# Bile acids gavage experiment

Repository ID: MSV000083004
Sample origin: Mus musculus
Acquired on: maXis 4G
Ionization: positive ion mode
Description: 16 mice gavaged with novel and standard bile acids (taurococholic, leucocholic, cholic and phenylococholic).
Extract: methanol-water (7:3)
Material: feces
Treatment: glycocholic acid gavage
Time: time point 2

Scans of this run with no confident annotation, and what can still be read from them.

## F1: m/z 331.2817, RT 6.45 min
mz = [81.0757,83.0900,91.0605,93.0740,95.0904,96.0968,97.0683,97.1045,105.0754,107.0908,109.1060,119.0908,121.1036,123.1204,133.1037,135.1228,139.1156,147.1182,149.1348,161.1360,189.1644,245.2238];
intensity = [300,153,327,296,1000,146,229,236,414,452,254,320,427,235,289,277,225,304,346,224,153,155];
Best ion formula, uncertain: C19H39O4+. Much of the strong signal is not assigned to this ion.

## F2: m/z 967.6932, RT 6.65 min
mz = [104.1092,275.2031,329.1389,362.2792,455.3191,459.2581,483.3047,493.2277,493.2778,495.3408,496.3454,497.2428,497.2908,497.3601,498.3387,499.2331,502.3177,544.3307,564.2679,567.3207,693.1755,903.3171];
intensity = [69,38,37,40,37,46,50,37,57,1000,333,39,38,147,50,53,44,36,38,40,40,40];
Ion formula C60H96NaO8+; adduct and structure open. This scan alone may not settle the call.

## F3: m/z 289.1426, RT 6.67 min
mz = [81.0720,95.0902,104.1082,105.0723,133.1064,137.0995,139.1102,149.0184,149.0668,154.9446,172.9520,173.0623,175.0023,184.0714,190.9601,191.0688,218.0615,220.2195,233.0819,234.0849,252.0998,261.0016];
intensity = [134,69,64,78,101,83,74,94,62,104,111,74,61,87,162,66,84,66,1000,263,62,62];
Best ion formula, uncertain: C17H21O4+.
Peak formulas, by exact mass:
  233.0819 C13H13O4+ loss of C4H8

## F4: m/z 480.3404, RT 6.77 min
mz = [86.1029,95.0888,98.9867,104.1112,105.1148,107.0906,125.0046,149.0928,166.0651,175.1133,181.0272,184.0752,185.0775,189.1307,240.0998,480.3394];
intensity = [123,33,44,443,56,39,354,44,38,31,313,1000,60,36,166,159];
Ion formula C24H51NO6P+; adduct and structure open. This scan alone may not settle the call.

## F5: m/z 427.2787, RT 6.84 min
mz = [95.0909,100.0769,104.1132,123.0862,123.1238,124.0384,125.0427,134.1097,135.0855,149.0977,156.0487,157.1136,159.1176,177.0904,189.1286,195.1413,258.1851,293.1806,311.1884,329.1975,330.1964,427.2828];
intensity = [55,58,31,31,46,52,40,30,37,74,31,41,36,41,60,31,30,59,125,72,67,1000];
Ion formula C25H40NaO4+; adduct and structure open. This ion alone may not settle the call.

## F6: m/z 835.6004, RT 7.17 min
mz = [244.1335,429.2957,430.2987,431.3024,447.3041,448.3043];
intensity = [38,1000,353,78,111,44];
Best ion formula, uncertain: C50H84NaO8+.
Peak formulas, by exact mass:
  429.2957 C25H42NaO4+

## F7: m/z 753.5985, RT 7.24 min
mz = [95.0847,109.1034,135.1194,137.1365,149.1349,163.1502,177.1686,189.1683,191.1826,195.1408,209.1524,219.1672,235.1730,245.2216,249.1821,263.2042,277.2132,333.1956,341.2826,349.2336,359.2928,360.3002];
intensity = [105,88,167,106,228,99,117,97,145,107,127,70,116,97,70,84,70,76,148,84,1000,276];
Ion formula C48H81O6+; adduct and structure open. This scan alone may not settle the call.
Peak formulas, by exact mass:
  360.3002 C24H40O2+•
  359.2928 C24H39O2+
  341.2826 C24H37O+
  209.1524 C13H21O2+
  95.0847 C7H11+

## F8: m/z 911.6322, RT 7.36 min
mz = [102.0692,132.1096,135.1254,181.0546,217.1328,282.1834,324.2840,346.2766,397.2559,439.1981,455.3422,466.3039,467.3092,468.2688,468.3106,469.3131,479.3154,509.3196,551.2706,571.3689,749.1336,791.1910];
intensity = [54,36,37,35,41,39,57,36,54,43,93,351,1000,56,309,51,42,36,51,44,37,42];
Ion formula C56H88NaO8+; adduct and structure open. This ion alone may not settle the call.
